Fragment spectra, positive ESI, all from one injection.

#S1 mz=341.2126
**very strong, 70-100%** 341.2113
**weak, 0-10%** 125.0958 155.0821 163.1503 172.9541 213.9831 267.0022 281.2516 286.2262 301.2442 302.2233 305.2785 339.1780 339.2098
Tentative composition C22H29O3+. A better scan would help confirm this. RT = 6.6 min

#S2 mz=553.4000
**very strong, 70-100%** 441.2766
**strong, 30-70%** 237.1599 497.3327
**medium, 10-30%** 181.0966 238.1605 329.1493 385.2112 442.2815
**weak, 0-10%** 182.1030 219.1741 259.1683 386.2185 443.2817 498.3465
[M+H]+ of C34H52N2O4; a weak lead is Antioxidant 1024, CC(C)(C)c1cc(CCC(=O)NNC(=O)CCc2cc(C(C)(C)C)c(O)c(C(C)(C)C)c2)cc(C(C)(C)C)c1O or something close to it. Likely class: Benzene and substituted derivatives. Confidence 0.51. RT = 6.7 min.
Annotated peaks: 441.2766 = C26H37N2O4+ (C8H16 lost); 385.2112 = C22H29N2O4+ (C12H24 lost); 329.1493 = C18H21N2O4+; 259.1683 = C17H23O2+; 237.1599 = C13H21N2O2+; 219.1741 = C15H23O+; 181.0966 = C9H13N2O2+
Possible structures for C34H52N2O4 [M+H]+ (probability): Antioxidant 1024, CC(C)(C)c1cc(CCC(=O)NNC(=O)CCc2cc(C(C)(C)C)c(O)c(C(C)(C)C)c2)cc(C(C)(C)C)c1O: 0.32; CC(C)(C)c1c(O)ccc(CCC(=O)NNC(=O)CCc2ccc(O)c(C(C)(C)C)c2C(C)(C)C)c1C(C)(C)C: 0.05; something else: 0.63

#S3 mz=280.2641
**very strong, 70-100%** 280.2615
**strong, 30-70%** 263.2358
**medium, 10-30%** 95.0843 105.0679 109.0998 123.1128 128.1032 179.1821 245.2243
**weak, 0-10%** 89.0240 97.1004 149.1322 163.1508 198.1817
Tentatively the lipid FA 18:2 amide (C18H33NO, [M+H]+). RT = 6.7 min

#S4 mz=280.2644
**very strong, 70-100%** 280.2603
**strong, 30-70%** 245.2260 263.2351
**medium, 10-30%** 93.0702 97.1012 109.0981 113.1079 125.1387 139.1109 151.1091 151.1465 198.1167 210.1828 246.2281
Formula candidates: C18H34NO+ (34% of fragment height). The first would be C18H33NO as [M+H]+. Under C18H34NO+: assigned ions: 263.2351 C18H31O+, 245.2260 C18H29+, 139.1109 C9H15O+, 97.1012 C7H13+, 93.0702 C7H9+. Mass differences fit H2O + NH3 to 245.2260. RT = 6.8 min

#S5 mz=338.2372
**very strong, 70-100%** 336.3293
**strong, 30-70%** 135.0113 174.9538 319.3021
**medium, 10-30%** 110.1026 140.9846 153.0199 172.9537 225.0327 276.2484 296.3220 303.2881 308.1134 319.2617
Tentative composition C16H36NO4S+. A better scan would help confirm this. Much of the strong signal is not assigned to this ion. RT = 6.8 min

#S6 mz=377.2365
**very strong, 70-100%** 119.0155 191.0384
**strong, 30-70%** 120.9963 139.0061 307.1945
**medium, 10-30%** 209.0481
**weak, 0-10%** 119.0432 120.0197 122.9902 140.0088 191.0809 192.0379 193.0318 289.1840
C19H37O5S+; most likely C19H36O5S as [M+H]+. No structure assigned. Confidence 0.74. RT = 6.9 min.
Annotated peaks: 307.1945 = C15H31O4S+ (C4H6O lost); 289.1840 = C15H29O3S+ (C4H8O2 lost); 209.0481 = C7H13O5S+ (C12H24 lost); 191.0384 = C7H11O4S+ (C12H26O lost); 139.0061 = C3H7O4S+; 120.9963 = C3H5O3S+; 119.0155 = C4H7O2S+

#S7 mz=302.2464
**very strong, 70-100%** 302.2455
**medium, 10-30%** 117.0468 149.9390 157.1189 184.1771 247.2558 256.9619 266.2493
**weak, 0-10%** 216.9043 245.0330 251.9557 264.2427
Tentative composition C20H32NO+. A better scan would help confirm this. RT = 6.9 min

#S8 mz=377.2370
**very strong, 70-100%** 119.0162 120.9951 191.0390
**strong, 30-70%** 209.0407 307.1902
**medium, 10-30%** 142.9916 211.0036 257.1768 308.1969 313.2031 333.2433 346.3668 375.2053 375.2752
Tentative composition C19H37O5S+. A better scan would help confirm this. RT = 6.9 min

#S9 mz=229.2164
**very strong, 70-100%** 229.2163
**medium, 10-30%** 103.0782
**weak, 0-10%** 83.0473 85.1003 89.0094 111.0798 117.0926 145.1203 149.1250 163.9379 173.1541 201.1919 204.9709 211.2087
C14H29O2+; most likely C14H28O2 as [M+H]+. No structure assigned. RT = 6.9 min

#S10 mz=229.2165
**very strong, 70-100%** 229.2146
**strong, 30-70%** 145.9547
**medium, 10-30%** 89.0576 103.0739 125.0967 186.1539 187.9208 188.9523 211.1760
C14H29O2+; most likely C14H28O2 as [M+H]+. No structure assigned. RT = 7.0 min

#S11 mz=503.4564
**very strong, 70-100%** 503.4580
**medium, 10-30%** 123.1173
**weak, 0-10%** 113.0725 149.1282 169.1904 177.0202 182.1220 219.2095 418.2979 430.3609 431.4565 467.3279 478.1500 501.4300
By mass alone: 149.1282 C6H17N2O2+, 123.1173 C9H15+. RT = 7.0 min

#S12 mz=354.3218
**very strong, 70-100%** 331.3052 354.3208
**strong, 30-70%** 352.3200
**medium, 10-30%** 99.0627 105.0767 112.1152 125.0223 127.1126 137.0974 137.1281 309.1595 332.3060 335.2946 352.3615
By mass alone: 127.1126 C8H15O+. RT = 7.0 min

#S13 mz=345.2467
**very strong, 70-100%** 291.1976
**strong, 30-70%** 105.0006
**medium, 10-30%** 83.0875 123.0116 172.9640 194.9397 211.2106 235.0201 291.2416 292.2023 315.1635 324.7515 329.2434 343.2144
Formula candidates: C19H37O3S+ (35% of fragment height). RT = 7.0 min

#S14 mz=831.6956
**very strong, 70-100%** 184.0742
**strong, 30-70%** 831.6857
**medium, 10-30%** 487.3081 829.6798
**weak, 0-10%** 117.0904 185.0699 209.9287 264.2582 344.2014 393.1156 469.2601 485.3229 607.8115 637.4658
Probably SM 42:1;O3, C47H95N2O7P, as [M+H]+. Confidence 0.75. RT = 7.1 min.
Annotated peaks: 831.6857 = C47H96N2O7P+ precursor; 185.0699 = C11H9N2O+; 184.0742 = C5H15NO4P+; 117.0904 = C6H13O2+

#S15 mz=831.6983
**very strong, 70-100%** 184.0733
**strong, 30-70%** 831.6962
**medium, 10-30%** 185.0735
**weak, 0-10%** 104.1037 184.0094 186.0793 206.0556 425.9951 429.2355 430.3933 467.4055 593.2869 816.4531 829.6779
Tentative composition C47H96N2O7P+. Confidence 0.72. RT = 7.2 min.
Annotated peaks: 831.6962 = C47H96N2O7P+ precursor; 184.0733 = C5H15NO4P+

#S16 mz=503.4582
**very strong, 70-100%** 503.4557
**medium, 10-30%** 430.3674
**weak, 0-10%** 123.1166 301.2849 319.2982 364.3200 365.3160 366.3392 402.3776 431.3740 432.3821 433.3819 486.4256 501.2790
Formula candidates: C32H59N2O2+ (68% of fragment height). The first would be C32H58N2O2 as [M+H]+. Under C32H59N2O2+: assigned ions: 432.3821 C28H50NO2+, 430.3674 C28H48NO2+, 365.3160 C22H41N2O2+, 364.3200 C23H42NO2+, 319.2982 C22H39O+, 301.2849 C17H37N2O2+, 123.1166 C9H15+. RT = 7.2 min

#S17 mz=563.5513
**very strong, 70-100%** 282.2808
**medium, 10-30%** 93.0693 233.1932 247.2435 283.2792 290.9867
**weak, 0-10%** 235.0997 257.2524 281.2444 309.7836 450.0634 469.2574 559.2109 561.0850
Tentative composition C36H71N2O2+. Confidence 0.60. RT = 7.2 min.
Annotated peaks: 282.2808 = C18H36NO+; 247.2435 = C18H31+; 93.0693 = C7H9+

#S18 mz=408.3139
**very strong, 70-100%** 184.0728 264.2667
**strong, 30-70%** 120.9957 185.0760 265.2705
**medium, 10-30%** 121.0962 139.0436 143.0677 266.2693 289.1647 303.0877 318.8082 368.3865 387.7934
By mass alone: 121.0962 C4H13N2O2+. RT = 7.3 min

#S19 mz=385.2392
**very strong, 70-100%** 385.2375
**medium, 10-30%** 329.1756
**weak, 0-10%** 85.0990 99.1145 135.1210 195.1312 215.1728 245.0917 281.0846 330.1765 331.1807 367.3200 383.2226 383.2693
Tentative composition C24H33O4+. A better scan would help confirm this. Confidence 0.78. RT = 7.3 min.
Annotated peaks: 385.2375 = C24H33O4+ precursor; 329.1756 = C20H25O4+ (C4H8 lost)

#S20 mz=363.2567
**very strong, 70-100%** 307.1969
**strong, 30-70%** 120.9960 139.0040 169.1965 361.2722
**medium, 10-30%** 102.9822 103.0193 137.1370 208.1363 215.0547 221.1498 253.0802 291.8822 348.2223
Tentative composition C19H39O4S+. A better scan would help confirm this. Much of the strong signal is not assigned to this ion. RT = 7.3 min

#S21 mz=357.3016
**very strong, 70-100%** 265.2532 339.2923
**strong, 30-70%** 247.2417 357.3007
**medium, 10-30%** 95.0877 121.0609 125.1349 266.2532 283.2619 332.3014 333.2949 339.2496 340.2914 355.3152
C21H41O4+; most likely C21H40O4 as [M+H]+. No structure assigned. RT = 7.3 min

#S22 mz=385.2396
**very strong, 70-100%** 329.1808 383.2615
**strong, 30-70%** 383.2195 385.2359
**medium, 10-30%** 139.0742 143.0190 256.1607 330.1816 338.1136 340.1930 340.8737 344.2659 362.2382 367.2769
Tentative composition C24H33O4+. A better scan would help confirm this. Much of the strong signal is not assigned to this ion. RT = 7.3 min

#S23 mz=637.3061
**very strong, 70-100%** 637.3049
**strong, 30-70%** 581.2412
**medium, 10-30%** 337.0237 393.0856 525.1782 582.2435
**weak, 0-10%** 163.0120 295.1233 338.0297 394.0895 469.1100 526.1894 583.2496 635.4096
Tentative composition C33H51O8P2+. Confidence 0.58. RT = 7.4 min.
Annotated peaks: 637.3049 = C33H51O8P2+ precursor; 581.2412 = C29H43O8P2+ (C4H8 lost); 525.1782 = C25H35O8P2+ (C8H16 lost); 393.0856 = C15H23O8P2+
Possible structures for C33H50O8P2 [M+H]+ (probability): CC(C)(C)c1ccc(OP2(=O)OCC3(CO2)COP(=O)(Oc2ccc(C(C)(C)C)cc2C(C)(C)C)OC3)c(C(C)(C)C)c1: 0.47; something else: 0.53

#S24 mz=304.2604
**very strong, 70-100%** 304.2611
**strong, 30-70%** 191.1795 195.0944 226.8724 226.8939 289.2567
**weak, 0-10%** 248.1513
Composition C18H35NNaO+; not identified further. This ion alone may not settle the call. RT = 7.4 min

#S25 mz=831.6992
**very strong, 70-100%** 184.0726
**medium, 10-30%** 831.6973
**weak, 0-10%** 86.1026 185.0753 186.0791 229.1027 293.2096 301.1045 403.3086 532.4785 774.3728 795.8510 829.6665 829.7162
C47H96N2O7P+; most likely C47H95N2O7P as [M+H]+. No structure assigned. Confidence 0.81. RT = 7.4 min.
Annotated peaks: 831.6973 = C47H96N2O7P+ precursor; 184.0726 = C5H15NO4P+

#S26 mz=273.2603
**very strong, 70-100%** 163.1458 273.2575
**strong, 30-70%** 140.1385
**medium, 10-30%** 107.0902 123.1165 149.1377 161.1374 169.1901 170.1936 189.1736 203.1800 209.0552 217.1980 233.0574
Mass differences fit C4H8 to 217.1980. RT = 7.4 min

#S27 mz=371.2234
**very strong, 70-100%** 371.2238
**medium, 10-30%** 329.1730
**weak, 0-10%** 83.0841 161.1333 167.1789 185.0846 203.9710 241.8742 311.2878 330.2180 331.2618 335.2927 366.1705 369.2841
Tentative composition C23H31O4+. A better scan would help confirm this. RT = 7.4 min

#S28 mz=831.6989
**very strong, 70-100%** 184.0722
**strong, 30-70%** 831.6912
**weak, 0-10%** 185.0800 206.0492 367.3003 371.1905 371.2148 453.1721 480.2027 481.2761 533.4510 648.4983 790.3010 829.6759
Tentative composition C47H96N2O7P+. Confidence 0.58. RT = 7.5 min.
Annotated peaks: 831.6912 = C47H96N2O7P+ precursor; 185.0800 = C9H13O4+; 184.0722 = C5H15NO4P+

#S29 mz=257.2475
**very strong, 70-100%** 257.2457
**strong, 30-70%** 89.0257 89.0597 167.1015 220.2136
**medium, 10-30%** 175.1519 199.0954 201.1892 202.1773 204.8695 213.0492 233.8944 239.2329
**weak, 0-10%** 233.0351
C16H33O2+; most likely C16H32O2 as [M+H]+. No structure assigned. Much of the strong signal is not assigned to this ion. RT = 7.5 min

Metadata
Species: Homo sapiens
Instrument: maXis
Dentition stage: Primary
Clinical group: severe dental caries
Method: C18 reverse phase, ESI positive, maXis
Extract: methanol-water (4:1)
Material: saliva
Title: Children Saliva
